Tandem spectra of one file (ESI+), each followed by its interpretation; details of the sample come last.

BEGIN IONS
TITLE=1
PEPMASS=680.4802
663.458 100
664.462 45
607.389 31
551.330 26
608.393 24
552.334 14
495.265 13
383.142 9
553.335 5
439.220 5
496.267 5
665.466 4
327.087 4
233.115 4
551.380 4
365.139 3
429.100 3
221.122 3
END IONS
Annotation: Best ion formula, uncertain: C42H67NO4P+. (p = 0.67). tR 6.3 min.
Assigned peaks: 383.142 C22H24O4P+; 495.265 C30H40O4P+; 551.330 C34H48O4P+; 607.389 C38H56O4P+ (loss of C4H11N)

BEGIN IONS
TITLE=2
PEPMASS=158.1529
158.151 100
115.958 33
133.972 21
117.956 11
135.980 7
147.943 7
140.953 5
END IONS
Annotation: Reads as inorganic or metal-containing ion. (p = 0.80). tR 6.4 min.

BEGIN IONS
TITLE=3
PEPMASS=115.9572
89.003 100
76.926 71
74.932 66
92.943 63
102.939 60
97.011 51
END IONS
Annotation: Reads as inorganic or metal-containing ion. This scan alone may not settle the call. (p = 0.74). tR 6.6 min.

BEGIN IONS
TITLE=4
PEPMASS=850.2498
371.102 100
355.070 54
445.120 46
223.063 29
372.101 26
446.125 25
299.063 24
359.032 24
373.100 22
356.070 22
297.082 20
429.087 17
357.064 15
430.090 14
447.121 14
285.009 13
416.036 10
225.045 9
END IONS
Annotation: Reads as siloxane background ion. (p = 0.95). tR 6.8 min.

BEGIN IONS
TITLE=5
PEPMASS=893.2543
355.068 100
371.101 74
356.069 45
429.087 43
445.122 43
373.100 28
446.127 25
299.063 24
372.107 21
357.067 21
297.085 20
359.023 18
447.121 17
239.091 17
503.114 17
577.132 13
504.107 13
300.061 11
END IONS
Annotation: Reads as siloxane background ion. This scan alone may not settle the call. (p = 0.93). tR 6.8 min.

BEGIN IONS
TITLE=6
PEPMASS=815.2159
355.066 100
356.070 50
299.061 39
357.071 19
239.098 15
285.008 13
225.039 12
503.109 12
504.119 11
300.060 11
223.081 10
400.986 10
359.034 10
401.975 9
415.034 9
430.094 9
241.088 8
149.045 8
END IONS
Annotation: Reads as siloxane background ion. (p = 0.95). tR 6.8 min.

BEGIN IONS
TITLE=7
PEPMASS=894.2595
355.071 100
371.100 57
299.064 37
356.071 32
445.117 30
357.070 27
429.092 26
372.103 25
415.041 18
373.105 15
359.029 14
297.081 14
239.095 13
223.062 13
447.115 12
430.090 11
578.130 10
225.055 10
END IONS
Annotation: Reads as siloxane background ion. (p = 0.95). tR 6.8 min.

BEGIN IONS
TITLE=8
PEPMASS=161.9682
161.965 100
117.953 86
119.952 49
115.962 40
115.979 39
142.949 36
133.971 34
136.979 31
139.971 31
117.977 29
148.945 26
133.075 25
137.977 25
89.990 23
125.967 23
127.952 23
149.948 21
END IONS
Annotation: Losses from the precursor: CO2 to 117.977, CH2O2 to 115.962. tR 7.0 min.

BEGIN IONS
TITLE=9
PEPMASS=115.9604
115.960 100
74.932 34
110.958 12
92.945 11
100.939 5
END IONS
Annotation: Reads as inorganic or metal-containing ion. (p = 0.80). tR 7.0 min.

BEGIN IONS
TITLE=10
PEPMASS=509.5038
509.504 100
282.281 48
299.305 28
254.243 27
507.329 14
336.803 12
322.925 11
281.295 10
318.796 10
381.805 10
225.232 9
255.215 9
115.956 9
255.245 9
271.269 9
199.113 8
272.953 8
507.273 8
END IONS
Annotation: Composition C32H65N2O2+; not identified further. This scan alone may not settle the call. tR 7.0 min.

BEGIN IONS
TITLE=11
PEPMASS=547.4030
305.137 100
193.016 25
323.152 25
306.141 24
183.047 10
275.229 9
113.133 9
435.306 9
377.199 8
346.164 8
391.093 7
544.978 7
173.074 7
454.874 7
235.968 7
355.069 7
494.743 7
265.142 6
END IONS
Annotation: Best ion formula, uncertain: C33H55O6+. (p = 0.57). tR 7.1 min.
Structure candidates for C33H54O6 [M+H]+, most likely first: Tris(2-ethylhexyl)trimellitate, CCCCC(CC)COC(=O)c1ccc(C(=O)OCC(CC)CCCC)c(C(=O)OCC(CC)CCCC)c1 (30%); trioctyl benzene-1,2,4-tricarboxylate, CCCCCCCCOC(=O)c1ccc(C(=O)OCCCCCCCC)c(C(=O)OCCCCCCCC)c1 (8%); tris(2-methylheptyl) benzene-1,2,4-tricarboxylate, CCCCCC(C)COC(=O)c1ccc(C(=O)OCC(C)CCCCC)c(C(=O)OCC(C)CCCCC)c1 (3%); other (59%)
Assigned peaks: 113.133 C8H17+; 265.142 C15H21O4+; 305.137 C17H21O5+; 435.306 C26H43O5+

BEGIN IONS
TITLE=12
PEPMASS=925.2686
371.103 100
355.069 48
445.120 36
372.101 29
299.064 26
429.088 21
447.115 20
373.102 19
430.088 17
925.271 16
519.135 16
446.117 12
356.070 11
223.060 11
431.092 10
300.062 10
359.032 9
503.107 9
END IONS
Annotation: Reads as siloxane background ion. (p = 0.95). tR 7.3 min.

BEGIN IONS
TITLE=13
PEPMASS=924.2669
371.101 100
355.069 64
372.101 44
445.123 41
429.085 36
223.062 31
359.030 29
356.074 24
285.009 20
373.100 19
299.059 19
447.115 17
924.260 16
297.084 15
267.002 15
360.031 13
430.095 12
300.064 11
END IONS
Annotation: Reads as siloxane background ion. (p = 0.95). tR 7.3 min.

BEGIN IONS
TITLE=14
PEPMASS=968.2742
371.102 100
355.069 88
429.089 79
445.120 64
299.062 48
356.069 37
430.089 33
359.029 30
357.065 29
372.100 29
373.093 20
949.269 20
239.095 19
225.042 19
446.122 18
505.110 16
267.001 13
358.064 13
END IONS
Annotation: Reads as siloxane background ion. (p = 0.95). tR 7.3 min.

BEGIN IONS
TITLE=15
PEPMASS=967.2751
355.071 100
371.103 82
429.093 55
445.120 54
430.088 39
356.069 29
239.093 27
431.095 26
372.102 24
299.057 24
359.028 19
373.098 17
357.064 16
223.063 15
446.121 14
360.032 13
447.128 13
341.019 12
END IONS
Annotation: Reads as siloxane background ion. (p = 0.95). tR 7.3 min.

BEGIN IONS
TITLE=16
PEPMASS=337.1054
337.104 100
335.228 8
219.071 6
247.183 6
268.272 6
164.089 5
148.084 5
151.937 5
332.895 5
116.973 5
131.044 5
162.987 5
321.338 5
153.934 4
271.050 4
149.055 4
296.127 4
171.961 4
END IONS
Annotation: Composition C18H18NaO5+; not identified further. This ion alone may not settle the call. tR 7.3 min.

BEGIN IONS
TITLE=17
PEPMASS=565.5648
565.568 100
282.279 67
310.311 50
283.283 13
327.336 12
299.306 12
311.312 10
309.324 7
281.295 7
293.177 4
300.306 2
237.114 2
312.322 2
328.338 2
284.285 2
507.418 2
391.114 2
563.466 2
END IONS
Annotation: [M+H]+ of C36H72N2O2; probably N-[2-(hexadecanoylamino)ethyl]octadecanamide, CCCCCCCCCCCCCCCCCC(=O)NCCNC(=O)CCCCCCCCCCCCCCC or a near isomer. (p = 0.72). tR 7.4 min.
Structure candidates for C36H72N2O2 [M+H]+, most likely first: N-[2-(hexadecanoylamino)ethyl]octadecanamide, CCCCCCCCCCCCCCCCCC(=O)NCCNC(=O)CCCCCCCCCCCCCCC (72%); other (28%)
Assigned peaks: 281.295 C18H37N2+; 282.279 C18H36NO+; 299.306 C18H39N2O+; 309.324 C20H41N2+; 310.311 C20H40NO+; 327.336 C20H43N2O+; 565.568 C36H73N2O2+ precursor

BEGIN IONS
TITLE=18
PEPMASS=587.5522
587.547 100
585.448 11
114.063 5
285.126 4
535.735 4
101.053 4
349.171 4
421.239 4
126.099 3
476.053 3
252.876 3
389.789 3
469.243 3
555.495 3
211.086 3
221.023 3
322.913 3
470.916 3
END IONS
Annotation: Composition C36H72N2NaO2+; not identified further. This ion alone may not settle the call. tR 7.4 min.

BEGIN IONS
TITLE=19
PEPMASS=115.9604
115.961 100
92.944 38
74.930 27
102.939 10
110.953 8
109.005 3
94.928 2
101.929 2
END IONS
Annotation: Reads as inorganic or metal-containing ion. (p = 0.80). tR 7.4 min.

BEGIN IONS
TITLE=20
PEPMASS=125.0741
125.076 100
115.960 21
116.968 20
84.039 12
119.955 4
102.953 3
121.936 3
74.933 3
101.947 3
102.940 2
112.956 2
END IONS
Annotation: Reads as inorganic or metal-containing ion. (p = 0.80). tR 7.5 min.

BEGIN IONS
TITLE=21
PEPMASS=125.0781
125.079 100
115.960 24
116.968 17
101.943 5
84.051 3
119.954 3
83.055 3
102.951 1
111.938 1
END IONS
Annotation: Reads as inorganic or metal-containing ion. (p = 0.80). tR 7.5 min.

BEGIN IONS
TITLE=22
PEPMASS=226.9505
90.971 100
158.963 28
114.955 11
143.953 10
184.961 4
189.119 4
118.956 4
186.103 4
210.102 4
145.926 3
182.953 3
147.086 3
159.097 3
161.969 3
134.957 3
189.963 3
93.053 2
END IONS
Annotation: Likely salt cluster ion: C3HO4F3Na3+. (p = 0.97). tR 7.5 min.

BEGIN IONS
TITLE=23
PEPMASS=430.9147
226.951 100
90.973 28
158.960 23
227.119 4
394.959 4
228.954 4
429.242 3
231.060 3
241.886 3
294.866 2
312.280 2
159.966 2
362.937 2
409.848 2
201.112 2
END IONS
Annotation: Reads as inorganic or metal-containing ion. (p = 0.80). tR 7.5 min.

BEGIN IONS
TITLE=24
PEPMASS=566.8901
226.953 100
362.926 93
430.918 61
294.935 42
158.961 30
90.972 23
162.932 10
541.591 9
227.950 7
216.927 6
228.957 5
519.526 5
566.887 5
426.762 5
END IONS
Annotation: Reads as inorganic or metal-containing ion. (p = 0.80). tR 7.5 min.

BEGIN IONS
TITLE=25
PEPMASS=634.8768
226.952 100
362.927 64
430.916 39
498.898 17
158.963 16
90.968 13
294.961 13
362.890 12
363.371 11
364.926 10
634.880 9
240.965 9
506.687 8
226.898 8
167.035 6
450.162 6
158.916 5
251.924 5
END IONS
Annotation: Reads as inorganic or metal-containing ion. (p = 0.80). tR 7.5 min.

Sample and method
Source: Homo sapiens
MS platform: maXis
Study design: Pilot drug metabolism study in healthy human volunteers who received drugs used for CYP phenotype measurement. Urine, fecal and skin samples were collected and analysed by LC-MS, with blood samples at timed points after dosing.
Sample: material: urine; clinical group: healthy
Dataset: DrugMetabolism
Keywords: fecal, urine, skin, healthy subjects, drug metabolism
